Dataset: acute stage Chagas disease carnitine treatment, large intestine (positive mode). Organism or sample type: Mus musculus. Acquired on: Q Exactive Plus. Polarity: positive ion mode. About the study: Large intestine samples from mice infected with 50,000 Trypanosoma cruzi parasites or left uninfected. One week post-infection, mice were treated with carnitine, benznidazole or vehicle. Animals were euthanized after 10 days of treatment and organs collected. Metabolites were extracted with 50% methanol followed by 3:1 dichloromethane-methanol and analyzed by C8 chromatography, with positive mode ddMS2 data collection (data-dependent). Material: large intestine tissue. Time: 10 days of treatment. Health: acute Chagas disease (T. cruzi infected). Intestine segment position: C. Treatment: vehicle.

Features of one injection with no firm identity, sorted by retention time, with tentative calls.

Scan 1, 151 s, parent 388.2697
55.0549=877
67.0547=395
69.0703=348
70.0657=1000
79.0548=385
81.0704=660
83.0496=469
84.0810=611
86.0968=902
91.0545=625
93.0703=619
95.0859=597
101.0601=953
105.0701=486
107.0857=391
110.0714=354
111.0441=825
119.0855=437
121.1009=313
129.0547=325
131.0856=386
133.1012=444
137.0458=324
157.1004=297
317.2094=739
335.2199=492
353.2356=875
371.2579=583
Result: Best ion formula, uncertain: C20H38NO6+. Confidence 0.84.
Peak assignments: 55.0549: C4H7+; 67.0547: C5H7+; 69.0703: C5H9+; 79.0548: C6H7+; 81.0704: C6H9+; 83.0496: C5H7O+; 91.0545: C7H7+; 93.0703: C7H9+; 95.0859: C7H11+; 101.0601: C5H9O2+; 105.0701: C8H9+; 107.0857: C8H11+; 111.0441: C6H7O2+; 119.0855: C9H11+; 121.1009: C9H13+; 129.0547: C6H9O3+; 131.0856: C10H11+; 133.1012: C10H13+; 137.0458: C4H9O5+

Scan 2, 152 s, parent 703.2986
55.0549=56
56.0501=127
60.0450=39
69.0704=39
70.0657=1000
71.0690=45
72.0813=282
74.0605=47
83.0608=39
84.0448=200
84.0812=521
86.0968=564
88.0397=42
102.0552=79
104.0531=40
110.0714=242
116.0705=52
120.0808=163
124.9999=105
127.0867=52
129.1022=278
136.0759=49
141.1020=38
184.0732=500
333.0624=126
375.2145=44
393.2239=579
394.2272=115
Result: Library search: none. No formula scored well. By mass alone: 120.0808 C8H10N+, 116.0705 C5H10NO2+, 110.0714 C5H8N3+, 102.0552 C4H8NO2+, 86.0968 C5H12N+, 84.0812 C5H10N+, 84.0448 C4H6NO+, 72.0813 C4H10N+, 70.0657 C4H8N+, 56.0501 C3H6N+, 55.0549 C4H7+. Often a marker: 120.0808 (phenylalanine immonium), 110.0714 (histidine immonium), 84.0812 (lysine or pipecolate immonium); isomers are possible.

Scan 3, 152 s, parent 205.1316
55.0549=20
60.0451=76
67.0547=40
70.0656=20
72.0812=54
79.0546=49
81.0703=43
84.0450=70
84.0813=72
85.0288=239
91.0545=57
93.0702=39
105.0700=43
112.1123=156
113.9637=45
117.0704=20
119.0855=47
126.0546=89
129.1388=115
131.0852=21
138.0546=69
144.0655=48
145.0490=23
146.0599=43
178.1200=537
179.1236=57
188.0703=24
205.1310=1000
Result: The ion is C10H18N2NaO+. A better scan would help confirm this. Confidence 0.93.
Peak assignments: 60.0451: C2H6NO+; 67.0547: C5H7+; 72.0812: C4H10N+; 79.0546: C6H7+; 81.0703: C6H9+; 84.0450: C4H6NO+; 84.0813: C5H10N+; 91.0545: C7H7+; 93.0702: C7H9+; 105.0700: C8H9+; 112.1123: C7H14N+ loss of C3H4NNaO; 119.0855: C9H11+ loss of CH7N2NaO; 129.1388: C7H17N2+ loss of C3HNaO; 178.1200: C9H17NNaO+ loss of HCN; 205.1310: C10H18N2NaO+ precursor

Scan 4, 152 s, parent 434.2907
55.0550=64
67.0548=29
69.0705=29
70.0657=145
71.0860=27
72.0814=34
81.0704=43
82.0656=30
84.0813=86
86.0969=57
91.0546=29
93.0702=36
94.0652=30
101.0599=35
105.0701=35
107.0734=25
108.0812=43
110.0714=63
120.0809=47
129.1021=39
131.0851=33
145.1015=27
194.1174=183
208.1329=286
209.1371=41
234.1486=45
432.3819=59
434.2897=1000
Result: Best ion formula, uncertain: C25H40NO5+. Confidence 0.69.
Peak assignments: 55.0550: C4H7+; 67.0548: C5H7+; 69.0705: C5H9+; 70.0657: C4H8N+; 71.0860: C5H11+; 72.0814: C4H10N+; 81.0704: C6H9+; 82.0656: C5H8N+; 84.0813: C5H10N+; 86.0969: C5H12N+; 91.0546: C7H7+; 93.0702: C7H9+; 94.0652: C6H8N+; 101.0599: C5H9O2+; 105.0701: C8H9+; 108.0812: C7H10N+; 120.0809: C8H10N+; 131.0851: C10H11+; 145.1015: C11H13+; 194.1174: C11H16NO2+; 208.1329: C12H18NO2+; 234.1486: C14H20NO2+; 434.2897: C25H40NO5+ precursor

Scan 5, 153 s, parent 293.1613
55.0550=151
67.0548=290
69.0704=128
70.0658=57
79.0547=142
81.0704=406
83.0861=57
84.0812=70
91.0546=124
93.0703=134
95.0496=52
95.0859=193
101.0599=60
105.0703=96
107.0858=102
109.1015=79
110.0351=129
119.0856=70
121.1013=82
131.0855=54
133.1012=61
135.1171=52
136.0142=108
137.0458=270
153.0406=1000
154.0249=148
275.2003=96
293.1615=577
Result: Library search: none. Formula candidates: C14H21N4O3+ (96% of fragment height). By mass alone: 135.1171 C10H15+, 133.1012 C10H13+, 131.0855 C10H11+, 121.1013 C9H13+, 119.0856 C9H11+, 110.0351 C4H4N3O+, 109.1015 C8H13+, 107.0858 C8H11+, 105.0703 C8H9+, 101.0599 C5H9O2+, 95.0859 C7H11+, 95.0496 C6H7O+, 93.0703 C7H9+, 91.0546 C7H7+, 84.0812 C5H10N+, 83.0861 C6H11+, 81.0704 C6H9+, 79.0547 C6H7+, 70.0658 C4H8N+, 69.0704 C5H9+, 67.0548 C5H7+, 55.0550 C4H7+.

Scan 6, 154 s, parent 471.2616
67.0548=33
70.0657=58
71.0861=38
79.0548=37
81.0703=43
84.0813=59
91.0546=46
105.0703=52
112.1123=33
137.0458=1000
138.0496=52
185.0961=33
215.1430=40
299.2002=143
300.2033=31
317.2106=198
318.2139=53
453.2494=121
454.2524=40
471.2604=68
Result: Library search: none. Formula candidates: C25H35N4O5+ (85% of fragment height). By mass alone: 105.0703 C8H9+, 84.0813 C5H10N+, 70.0657 C4H8N+.

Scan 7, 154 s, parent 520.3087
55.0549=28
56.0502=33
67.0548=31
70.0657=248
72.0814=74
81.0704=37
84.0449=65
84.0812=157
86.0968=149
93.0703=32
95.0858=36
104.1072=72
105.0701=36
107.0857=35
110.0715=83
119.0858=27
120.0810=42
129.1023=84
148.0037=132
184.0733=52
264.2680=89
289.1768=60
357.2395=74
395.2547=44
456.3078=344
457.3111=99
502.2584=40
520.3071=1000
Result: Best ion formula, uncertain: C27H47NNaO5S+. A better scan would help confirm this. Confidence 0.74.
Peak assignments: 55.0549: C4H7+; 56.0502: C3H6N+; 67.0548: C5H7+; 70.0657: C4H8N+; 72.0814: C4H10N+; 81.0704: C6H9+; 84.0449: C4H6NO+; 84.0812: C5H10N+; 86.0968: C5H12N+; 93.0703: C7H9+; 95.0858: C7H11+; 104.1072: C5H14NO+; 105.0701: C8H9+; 107.0857: C8H11+; 119.0858: C9H11+; 120.0810: C8H10N+; 184.0733: C10H11NNaO+; 289.1768: C16H26NaO3+; 357.2395: C21H34NaO3+; 456.3078: C26H43NNaO4+ loss of CH4OS; 520.3071: C27H47NNaO5S+ precursor

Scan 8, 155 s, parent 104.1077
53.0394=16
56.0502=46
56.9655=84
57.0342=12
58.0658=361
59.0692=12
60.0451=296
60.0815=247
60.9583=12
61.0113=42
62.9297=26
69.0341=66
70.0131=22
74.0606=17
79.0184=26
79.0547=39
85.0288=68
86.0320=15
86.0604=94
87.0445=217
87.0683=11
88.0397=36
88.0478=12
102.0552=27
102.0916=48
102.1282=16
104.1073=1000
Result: Best ion formula, uncertain: C5H14NO+. Confidence 0.83.
Peak assignments: 53.0394: C4H5+ loss of CH9NO; 56.0502: C3H6N+ loss of C2H8O; 58.0658: C3H8N+ loss of C2H6O; 60.0451: C2H6NO+ loss of C3H8; 60.0815: C3H10N+ loss of C2H4O; 74.0606: C3H8NO+ loss of C2H6; 104.1073: C5H14NO+ precursor

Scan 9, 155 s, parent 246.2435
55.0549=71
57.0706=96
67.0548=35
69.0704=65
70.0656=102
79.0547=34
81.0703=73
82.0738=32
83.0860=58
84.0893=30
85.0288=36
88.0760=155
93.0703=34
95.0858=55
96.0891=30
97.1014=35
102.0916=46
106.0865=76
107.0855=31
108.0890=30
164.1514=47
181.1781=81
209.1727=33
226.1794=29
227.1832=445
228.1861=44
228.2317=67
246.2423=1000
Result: The ion is C14H32NO2+. Class: Fatty Acyls. Confidence 0.99.
Peak assignments: 55.0549: C4H7+; 57.0706: C4H9+; 67.0548: C5H7+; 69.0704: C5H9+; 79.0547: C6H7+; 81.0703: C6H9+; 83.0860: C6H11+; 93.0703: C7H9+; 95.0858: C7H11+; 97.1014: C7H13+; 107.0855: C8H11+; 228.2317: C14H30NO+ loss of H2O; 246.2423: C14H32NO2+ precursor

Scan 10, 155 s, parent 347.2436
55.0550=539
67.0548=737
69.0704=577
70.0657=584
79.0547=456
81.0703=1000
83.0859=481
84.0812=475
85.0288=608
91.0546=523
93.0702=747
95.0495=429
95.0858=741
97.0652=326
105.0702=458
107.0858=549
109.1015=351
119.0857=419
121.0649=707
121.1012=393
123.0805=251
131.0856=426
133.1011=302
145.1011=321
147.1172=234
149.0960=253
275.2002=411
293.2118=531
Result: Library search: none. No formula scored well. Mass differences fit 3 H2O to 293.2118. By mass alone: 147.1172 C11H15+, 145.1011 C11H13+, 133.1011 C10H13+, 131.0856 C10H11+, 121.1012 C9H13+, 119.0857 C9H11+, 109.1015 C8H13+, 107.0858 C8H11+, 105.0702 C8H9+, 97.0652 C6H9O+, 95.0858 C7H11+, 95.0495 C6H7O+, 93.0702 C7H9+, 91.0546 C7H7+, 85.0288 C4H5O2+, 84.0812 C5H10N+, 83.0859 C6H11+, 81.0703 C6H9+, 79.0547 C6H7+, 70.0657 C4H8N+, 69.0704 C5H9+, 67.0548 C5H7+, 55.0550 C4H7+. Often a marker: 91.0546 (benzyl or tropylium), 84.0812 (lysine or pipecolate immonium), 70.0657 (proline immonium); isomers are possible.

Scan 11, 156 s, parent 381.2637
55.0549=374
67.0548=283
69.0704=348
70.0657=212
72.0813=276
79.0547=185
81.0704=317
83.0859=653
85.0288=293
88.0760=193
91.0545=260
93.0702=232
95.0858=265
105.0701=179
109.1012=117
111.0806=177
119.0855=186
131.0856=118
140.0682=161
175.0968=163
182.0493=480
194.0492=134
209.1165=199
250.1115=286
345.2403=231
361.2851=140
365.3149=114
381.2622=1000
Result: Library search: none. No formula scored well. By mass alone: 131.0856 C10H11+, 119.0855 C9H11+, 109.1012 C8H13+, 105.0701 C8H9+, 95.0858 C7H11+, 93.0702 C7H9+, 91.0545 C7H7+, 88.0760 C4H10NO+, 85.0288 C4H5O2+, 83.0859 C6H11+, 81.0704 C6H9+, 79.0547 C6H7+, 72.0813 C4H10N+, 70.0657 C4H8N+, 69.0704 C5H9+, 67.0548 C5H7+, 55.0549 C4H7+. Often a marker: 91.0545 (benzyl or tropylium), 70.0657 (proline immonium); isomers are possible.

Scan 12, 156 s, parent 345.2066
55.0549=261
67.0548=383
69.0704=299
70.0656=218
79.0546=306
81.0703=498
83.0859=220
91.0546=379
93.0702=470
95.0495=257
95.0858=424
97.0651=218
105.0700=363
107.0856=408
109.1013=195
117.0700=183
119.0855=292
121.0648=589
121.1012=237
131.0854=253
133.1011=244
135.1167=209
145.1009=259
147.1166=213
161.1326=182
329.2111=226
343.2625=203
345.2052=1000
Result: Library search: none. No formula scored well. By mass alone: 161.1326 C12H17+, 147.1166 C11H15+, 145.1009 C11H13+, 135.1167 C10H15+, 133.1011 C10H13+, 131.0854 C10H11+, 121.1012 C9H13+, 119.0855 C9H11+, 117.0700 C9H9+, 109.1013 C8H13+, 107.0856 C8H11+, 105.0700 C8H9+, 97.0651 C6H9O+, 95.0858 C7H11+, 95.0495 C6H7O+, 93.0702 C7H9+, 91.0546 C7H7+, 83.0859 C6H11+, 81.0703 C6H9+, 79.0546 C6H7+, 70.0656 C4H8N+, 69.0704 C5H9+, 67.0548 C5H7+, 55.0549 C4H7+. Often a marker: 91.0546 (benzyl or tropylium), 70.0656 (proline immonium); isomers are possible.

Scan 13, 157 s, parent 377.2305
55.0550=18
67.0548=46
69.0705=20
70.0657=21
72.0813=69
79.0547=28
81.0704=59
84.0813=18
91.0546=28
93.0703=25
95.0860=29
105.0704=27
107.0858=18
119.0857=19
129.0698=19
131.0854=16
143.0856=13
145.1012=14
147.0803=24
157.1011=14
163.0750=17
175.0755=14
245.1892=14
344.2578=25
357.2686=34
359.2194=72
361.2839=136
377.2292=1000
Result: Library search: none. No formula scored well. Mass differences fit H2O to 359.2194. By mass alone: 157.1011 C12H13+, 145.1012 C11H13+, 143.0856 C11H11+, 131.0854 C10H11+, 129.0698 C10H9+, 119.0857 C9H11+, 107.0858 C8H11+, 105.0704 C8H9+, 95.0860 C7H11+, 93.0703 C7H9+, 91.0546 C7H7+, 84.0813 C5H10N+, 81.0704 C6H9+, 79.0547 C6H7+, 72.0813 C4H10N+, 70.0657 C4H8N+, 69.0705 C5H9+, 67.0548 C5H7+, 55.0550 C4H7+. Often a marker: 91.0546 (benzyl or tropylium), 70.0657 (proline immonium); isomers are possible.

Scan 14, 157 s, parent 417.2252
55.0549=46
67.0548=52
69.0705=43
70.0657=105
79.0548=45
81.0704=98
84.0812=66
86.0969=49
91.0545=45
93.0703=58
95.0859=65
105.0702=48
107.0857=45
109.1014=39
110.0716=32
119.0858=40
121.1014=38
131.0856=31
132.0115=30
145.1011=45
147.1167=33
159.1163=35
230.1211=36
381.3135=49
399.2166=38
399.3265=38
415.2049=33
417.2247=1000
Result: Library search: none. Formula candidates: C20H29N6O4+ (91% of fragment height). Mass differences fit H2O to 399.2166. By mass alone: 147.1167 C11H15+, 145.1011 C11H13+, 131.0856 C10H11+, 121.1014 C9H13+, 119.0858 C9H11+, 110.0716 C5H8N3+, 109.1014 C8H13+, 107.0857 C8H11+, 105.0702 C8H9+, 95.0859 C7H11+, 93.0703 C7H9+, 91.0545 C7H7+, 86.0969 C5H12N+, 84.0812 C5H10N+, 81.0704 C6H9+, 79.0548 C6H7+, 70.0657 C4H8N+, 69.0705 C5H9+, 67.0548 C5H7+, 55.0549 C4H7+. Often a marker: 110.0716 (histidine immonium), 91.0545 (benzyl or tropylium), 86.0969 (leucine or isoleucine immonium); isomers are possible.

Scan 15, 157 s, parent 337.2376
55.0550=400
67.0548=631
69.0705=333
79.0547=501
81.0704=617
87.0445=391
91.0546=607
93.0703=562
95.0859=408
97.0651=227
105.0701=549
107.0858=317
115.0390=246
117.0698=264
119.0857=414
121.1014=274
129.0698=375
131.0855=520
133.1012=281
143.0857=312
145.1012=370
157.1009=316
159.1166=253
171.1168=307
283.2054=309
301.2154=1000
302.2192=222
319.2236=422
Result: The ion is C20H33O4+. Confidence 1.00.
Candidates, with the chance of each: 30% dinoprost, CCCCCC(O)C=CC1C(O)CC(O)C1CC=CCCCC(=O)O as [M+H-H2O]+; 26% PGB1, CCCCCC(O)C=CC1=C(CCCCCCC(=O)O)C(=O)CC1 as [M+H]+; 4% Prostaglandin F2-alpha 1,11-lactone, CCCCCC(O)C=CC1C2CC(O)C1CC=CCCCC(=O)O2 as [M+H]+; 40% none of these
Peak assignments: 55.0550: C4H7+; 67.0548: C5H7+; 69.0705: C5H9+; 79.0547: C6H7+; 81.0704: C6H9+; 87.0445: C4H7O2+; 91.0546: C7H7+; 93.0703: C7H9+; 95.0859: C7H11+; 97.0651: C6H9O+; 105.0701: C8H9+; 107.0858: C8H11+; 115.0390: C5H7O3+; 117.0698: C9H9+; 119.0857: C9H11+; 121.1014: C9H13+; 129.0698: C10H9+; 131.0855: C10H11+; 133.1012: C10H13+; 143.0857: C11H11+; 145.1012: C11H13+; 157.1009: C12H13+; 159.1166: C12H15+; 171.1168: C13H15+; 283.2054: C20H27O+ loss of 3 H2O

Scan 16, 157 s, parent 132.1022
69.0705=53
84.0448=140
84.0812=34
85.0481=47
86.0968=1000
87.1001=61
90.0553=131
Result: Tentatively Leucine, CC(C)CC(N)C(=O)O or a related isomer (C6H13NO2, [M+H]+). Class: Carboxylic acids and derivatives. Confidence 0.65.
Candidates for C6H13NO2 [M+H]+, with the chance of each: 65% Leucine, CC(C)CC(N)C(=O)O; 5% Isoleucine, CCC(C)C(N)C(=O)O; 30% none of these
Peak assignments: 69.0705: C5H9+ loss of CH5NO2; 84.0448: C4H6NO+ loss of C2H8O; 86.0968: C5H12N+ loss of CH2O2; 90.0553: C3H8NO2+ loss of C3H6

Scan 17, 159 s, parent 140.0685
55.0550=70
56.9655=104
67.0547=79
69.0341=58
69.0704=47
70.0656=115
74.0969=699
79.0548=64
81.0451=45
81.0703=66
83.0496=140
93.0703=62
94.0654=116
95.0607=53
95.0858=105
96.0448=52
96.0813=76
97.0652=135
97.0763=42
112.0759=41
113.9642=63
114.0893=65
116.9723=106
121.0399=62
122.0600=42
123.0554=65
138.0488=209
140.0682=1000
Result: Best ion formula, uncertain: C5H11NNaO2+. This spectrum alone may not be enough to confirm it.

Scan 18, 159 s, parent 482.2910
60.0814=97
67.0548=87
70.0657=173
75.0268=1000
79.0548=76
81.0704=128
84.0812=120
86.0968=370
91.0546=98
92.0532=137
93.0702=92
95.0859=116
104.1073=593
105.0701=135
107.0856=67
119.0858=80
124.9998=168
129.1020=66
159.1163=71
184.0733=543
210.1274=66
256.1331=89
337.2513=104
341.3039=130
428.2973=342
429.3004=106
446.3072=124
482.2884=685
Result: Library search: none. No formula scored well. By mass alone: 119.0858 C9H11+, 107.0856 C8H11+, 105.0701 C8H9+, 104.1073 C5H14NO+, 95.0859 C7H11+, 93.0702 C7H9+, 91.0546 C7H7+, 86.0968 C5H12N+, 84.0812 C5H10N+, 81.0704 C6H9+, 79.0548 C6H7+, 70.0657 C4H8N+, 67.0548 C5H7+, 60.0814 C3H10N+. Often a marker: 104.1073 (choline), 70.0657 (proline immonium); isomers are possible.

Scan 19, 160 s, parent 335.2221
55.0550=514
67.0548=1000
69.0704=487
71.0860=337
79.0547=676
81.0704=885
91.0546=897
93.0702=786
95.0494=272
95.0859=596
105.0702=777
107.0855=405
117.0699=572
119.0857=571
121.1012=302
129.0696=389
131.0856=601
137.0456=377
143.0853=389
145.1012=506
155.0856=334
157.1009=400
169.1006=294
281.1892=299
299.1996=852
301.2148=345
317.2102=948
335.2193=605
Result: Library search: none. No formula scored well. By mass alone: 157.1009 C12H13+, 145.1012 C11H13+, 143.0853 C11H11+, 131.0856 C10H11+, 129.0696 C10H9+, 121.1012 C9H13+, 119.0857 C9H11+, 117.0699 C9H9+, 107.0855 C8H11+, 105.0702 C8H9+, 95.0859 C7H11+, 95.0494 C6H7O+, 93.0702 C7H9+, 91.0546 C7H7+, 81.0704 C6H9+, 79.0547 C6H7+, 71.0860 C5H11+, 69.0704 C5H9+, 67.0548 C5H7+, 55.0550 C4H7+. Often a marker: 91.0546 (benzyl or tropylium); isomers are possible.
